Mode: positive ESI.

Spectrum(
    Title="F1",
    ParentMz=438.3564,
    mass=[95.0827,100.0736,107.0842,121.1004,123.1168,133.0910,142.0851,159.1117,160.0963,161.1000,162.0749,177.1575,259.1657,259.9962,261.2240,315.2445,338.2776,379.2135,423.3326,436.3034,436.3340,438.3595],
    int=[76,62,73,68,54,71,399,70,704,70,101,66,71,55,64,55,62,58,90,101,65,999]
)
Small ions: 160.0963 C7H14NO3+, 123.1168 C9H15+, 121.1004 C9H13+. No formula scored well. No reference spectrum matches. RT = 6.0 min

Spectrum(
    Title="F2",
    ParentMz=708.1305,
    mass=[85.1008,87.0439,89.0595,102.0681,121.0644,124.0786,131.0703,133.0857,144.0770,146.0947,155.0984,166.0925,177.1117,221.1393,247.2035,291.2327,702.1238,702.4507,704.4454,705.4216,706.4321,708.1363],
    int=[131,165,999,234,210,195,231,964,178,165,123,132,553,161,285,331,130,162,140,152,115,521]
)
Small ions: 133.0857 C6H13O3+, 131.0703 C6H11O3+, 121.0644 C8H9O+, 89.0595 C4H9O2+, 87.0439 C4H7O2+, 85.1008 C6H13+. Commonly read as 133.0857 (polyethylene glycol unit), 89.0595 (polyethylene glycol unit), though other structures fit. No formula scored well. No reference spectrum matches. RT = 6.1 min

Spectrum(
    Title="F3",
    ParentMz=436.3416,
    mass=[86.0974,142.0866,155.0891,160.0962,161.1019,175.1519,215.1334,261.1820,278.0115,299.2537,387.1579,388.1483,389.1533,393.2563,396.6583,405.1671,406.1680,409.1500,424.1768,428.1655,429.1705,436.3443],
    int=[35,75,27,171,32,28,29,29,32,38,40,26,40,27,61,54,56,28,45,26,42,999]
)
Small ions: 160.0962 C7H14NO3+. No formula scored well. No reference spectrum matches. RT = 5.3 min

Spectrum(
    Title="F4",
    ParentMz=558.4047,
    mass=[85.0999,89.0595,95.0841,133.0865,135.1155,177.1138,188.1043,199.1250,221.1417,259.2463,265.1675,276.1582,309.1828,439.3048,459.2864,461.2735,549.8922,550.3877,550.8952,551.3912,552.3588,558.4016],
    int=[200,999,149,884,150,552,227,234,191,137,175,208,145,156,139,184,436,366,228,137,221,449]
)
Small ions: 89.0595 C4H9O2+. Commonly read as 89.0595 (polyethylene glycol unit), though other structures fit. No formula scored well. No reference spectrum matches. RT = 6.7 min

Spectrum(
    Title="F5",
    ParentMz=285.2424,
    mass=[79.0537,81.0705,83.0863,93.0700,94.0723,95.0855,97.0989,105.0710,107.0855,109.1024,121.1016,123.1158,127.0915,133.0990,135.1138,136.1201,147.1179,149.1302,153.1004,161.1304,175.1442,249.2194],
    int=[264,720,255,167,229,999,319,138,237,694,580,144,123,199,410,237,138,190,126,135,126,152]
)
Composition C17H33O3+; not identified further. This ion alone may not settle the call. RT = 5.2 min

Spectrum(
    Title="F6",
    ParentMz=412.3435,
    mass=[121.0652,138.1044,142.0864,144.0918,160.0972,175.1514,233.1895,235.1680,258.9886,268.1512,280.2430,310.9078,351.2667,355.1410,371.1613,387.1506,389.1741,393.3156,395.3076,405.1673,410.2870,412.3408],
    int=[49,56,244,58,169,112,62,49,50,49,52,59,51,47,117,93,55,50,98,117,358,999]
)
Small ions: 142.0864 C7H12NO2+. No formula scored well. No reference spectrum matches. RT = 5.5 min

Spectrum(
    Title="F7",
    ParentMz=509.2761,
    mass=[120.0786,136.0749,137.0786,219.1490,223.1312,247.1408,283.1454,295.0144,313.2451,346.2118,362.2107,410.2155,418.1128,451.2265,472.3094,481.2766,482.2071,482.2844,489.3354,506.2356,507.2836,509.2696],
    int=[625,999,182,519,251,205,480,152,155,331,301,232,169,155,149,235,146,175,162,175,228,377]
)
C28H37N4O5+; most likely C28H36N4O5 as [M+H]+. No structure assigned. RT = 4.7 min

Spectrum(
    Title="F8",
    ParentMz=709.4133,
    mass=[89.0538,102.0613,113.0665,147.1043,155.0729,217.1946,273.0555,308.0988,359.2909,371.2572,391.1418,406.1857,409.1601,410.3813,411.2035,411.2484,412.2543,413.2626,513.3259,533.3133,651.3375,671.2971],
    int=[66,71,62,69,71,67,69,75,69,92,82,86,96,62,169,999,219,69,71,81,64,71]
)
No formula scored well. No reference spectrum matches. RT = 5.1 min

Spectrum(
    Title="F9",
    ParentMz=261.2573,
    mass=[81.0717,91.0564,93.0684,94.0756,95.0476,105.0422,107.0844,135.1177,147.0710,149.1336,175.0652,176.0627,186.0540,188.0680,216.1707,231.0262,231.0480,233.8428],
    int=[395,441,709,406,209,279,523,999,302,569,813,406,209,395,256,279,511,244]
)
Tentative composition C19H33+. RT = 7.2 min

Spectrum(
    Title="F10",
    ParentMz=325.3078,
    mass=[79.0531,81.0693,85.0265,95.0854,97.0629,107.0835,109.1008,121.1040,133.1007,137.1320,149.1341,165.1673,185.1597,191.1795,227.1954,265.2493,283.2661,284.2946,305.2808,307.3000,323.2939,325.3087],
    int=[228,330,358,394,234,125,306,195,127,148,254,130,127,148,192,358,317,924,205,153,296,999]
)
Small ions: 137.1320 C10H17+, 109.1008 C8H13+, 95.0854 C7H11+, 81.0693 C6H9+. No formula scored well. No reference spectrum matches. RT = 7.7 min

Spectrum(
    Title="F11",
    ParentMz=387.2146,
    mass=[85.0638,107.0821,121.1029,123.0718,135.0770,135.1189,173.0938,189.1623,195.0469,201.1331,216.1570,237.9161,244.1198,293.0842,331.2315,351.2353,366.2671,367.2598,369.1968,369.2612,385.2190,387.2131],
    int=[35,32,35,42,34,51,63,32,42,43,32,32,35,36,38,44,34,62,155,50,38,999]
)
Tentative composition C21H32NaO5+. RT = 4.4 min

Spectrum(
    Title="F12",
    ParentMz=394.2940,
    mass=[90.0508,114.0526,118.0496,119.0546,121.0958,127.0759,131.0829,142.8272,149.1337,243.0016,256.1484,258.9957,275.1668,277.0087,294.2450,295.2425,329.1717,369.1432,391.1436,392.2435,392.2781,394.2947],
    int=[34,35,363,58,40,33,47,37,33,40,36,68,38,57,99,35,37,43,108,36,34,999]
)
Tentative composition C23H40NO4+. A better scan would help confirm this. RT = 5.1 min

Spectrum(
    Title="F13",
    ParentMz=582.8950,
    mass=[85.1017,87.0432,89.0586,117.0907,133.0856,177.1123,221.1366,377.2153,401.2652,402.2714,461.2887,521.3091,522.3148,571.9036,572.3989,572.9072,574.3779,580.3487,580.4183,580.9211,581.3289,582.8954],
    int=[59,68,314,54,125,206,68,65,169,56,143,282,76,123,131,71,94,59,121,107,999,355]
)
Small ions: 133.0856 C6H13O3+, 117.0907 C6H13O2+. No formula scored well. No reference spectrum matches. RT = 6.7 min

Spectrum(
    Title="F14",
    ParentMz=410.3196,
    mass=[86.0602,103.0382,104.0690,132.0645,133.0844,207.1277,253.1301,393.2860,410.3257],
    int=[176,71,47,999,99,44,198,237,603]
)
Small ions: 103.0382 C4H7O3+, 86.0602 C4H8NO+. No formula scored well. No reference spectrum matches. RT = 5.9 min

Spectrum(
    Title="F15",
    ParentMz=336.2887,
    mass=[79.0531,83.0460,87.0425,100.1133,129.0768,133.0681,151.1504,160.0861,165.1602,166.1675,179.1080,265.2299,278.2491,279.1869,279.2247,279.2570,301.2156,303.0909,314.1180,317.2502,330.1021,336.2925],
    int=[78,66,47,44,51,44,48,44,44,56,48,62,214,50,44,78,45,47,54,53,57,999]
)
No formula scored well. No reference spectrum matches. RT = 5.3 min

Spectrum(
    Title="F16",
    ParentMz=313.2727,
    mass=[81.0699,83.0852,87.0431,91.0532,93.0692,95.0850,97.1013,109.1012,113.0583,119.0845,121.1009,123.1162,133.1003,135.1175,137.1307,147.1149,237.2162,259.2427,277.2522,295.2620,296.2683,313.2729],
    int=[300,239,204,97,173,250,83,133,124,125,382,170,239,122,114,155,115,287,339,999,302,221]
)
C19H37O3+; most likely C19H36O3 as [M+H]+. No structure assigned. (p = 0.89). RT = 6.1 min.
Peak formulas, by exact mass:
- m/z 81.0699 C6H9+
- m/z 83.0852 C6H11+
- m/z 87.0431 C4H7O2+
- m/z 91.0532 C7H7+
- m/z 93.0692 C7H9+
- m/z 95.0850 C7H11+
- m/z 97.1013 C7H13+
- m/z 109.1012 C8H13+
- m/z 119.0845 C9H11+
- m/z 121.1009 C9H13+
- m/z 123.1162 C9H15+
- m/z 133.1003 C10H13+
- m/z 277.2522 C19H33O+ (loss of 2 H2O)
- m/z 295.2620 C19H35O2+ (loss of H2O)
- m/z 313.2729 precursor

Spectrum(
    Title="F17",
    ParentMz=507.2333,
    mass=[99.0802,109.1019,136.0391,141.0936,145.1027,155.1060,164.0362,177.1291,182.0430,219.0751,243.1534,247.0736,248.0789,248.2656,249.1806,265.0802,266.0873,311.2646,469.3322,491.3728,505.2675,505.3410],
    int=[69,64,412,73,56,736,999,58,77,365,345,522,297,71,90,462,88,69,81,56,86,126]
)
C25H35N2O9+; most likely C25H34N2O9 as [M+H]+. No structure assigned. (p = 0.84). RT = 5.2 min.
Chance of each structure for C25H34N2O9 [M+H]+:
- CC=C(NC(=O)c1cccc(NC=O)c1O)C(=O)OC(C)C(OC(=O)C(C)CC)C(CC)C(=O)OC (in silico), p=5%
- Antimycin A4a, CCCCC1C(=O)OC(C)C(NC(=O)c2cccc(NC=O)c2O)C(=O)OC(C)C1OC(=O)C(C)C, p=4%
- Antimycin A4, CCCCC1C(=O)OC(C)C(NC(=O)c2cccc(NC=O)c2O)C(=O)OC(C)C1OC(=O)CCC, p=4%
- not listed, p=87%
Peak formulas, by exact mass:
- m/z 99.0802 C6H11O+
- m/z 136.0391 C7H6NO2+
- m/z 155.1060 C9H15O2+
- m/z 219.0751 C11H11N2O3+
- m/z 248.0789 C12H12N2O4+•
- m/z 249.1806 C11H25N2O4+
- m/z 265.0802 C12H13N2O5+
- m/z 266.0873 C9H16NO8+

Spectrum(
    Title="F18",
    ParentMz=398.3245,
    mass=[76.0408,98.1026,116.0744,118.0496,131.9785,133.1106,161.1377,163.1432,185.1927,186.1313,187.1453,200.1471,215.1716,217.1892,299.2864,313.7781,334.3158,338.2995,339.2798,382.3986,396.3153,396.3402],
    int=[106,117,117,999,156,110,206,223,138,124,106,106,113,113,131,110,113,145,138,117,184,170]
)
Small ions: 163.1432 C7H19N2O2+, 118.0496 C4H8NO3+. No formula scored well. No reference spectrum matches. RT = 6.0 min

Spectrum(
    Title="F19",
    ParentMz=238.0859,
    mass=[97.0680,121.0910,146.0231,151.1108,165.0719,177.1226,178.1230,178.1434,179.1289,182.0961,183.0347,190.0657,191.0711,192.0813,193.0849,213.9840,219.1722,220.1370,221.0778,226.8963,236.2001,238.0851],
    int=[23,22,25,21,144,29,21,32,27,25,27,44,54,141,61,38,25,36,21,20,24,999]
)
C15H12NO2+; most likely C15H11NO2 as [M+H]+. No structure assigned. RT = 4.4 min

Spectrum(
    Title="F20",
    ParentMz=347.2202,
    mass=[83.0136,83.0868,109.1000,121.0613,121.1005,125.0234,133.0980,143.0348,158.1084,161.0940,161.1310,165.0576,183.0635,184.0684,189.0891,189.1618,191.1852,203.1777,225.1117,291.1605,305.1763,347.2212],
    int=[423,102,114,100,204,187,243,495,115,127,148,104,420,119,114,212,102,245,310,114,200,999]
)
Small ions: 125.0234 C6H5O3+, 121.1005 C9H13+. No formula scored well. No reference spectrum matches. RT = 4.4 min

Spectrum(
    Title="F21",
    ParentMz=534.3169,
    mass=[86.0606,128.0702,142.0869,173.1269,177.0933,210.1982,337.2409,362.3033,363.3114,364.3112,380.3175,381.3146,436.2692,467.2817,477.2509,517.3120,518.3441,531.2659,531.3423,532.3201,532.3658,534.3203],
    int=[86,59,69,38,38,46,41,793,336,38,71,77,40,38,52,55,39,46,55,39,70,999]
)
Small ions: 128.0702 C6H10NO2+. Formula candidates: C28H44N3O7+ (score 0.09, explains 55%). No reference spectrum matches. RT = 4.8 min

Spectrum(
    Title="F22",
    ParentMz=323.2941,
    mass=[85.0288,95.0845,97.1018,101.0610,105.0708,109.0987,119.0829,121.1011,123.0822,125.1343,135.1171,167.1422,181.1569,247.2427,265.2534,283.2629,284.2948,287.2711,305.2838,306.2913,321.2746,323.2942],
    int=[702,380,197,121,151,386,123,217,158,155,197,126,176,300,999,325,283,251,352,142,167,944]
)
Composition C21H39O2+; not identified further. RT = 7.7 min

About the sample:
Organism: Homo sapiens
MS platform: maXis
Study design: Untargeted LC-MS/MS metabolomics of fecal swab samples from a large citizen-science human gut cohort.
Material: feces
Extract: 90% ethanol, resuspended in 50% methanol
Data set: AmericanGut3K dataset
Keywords: Fecal
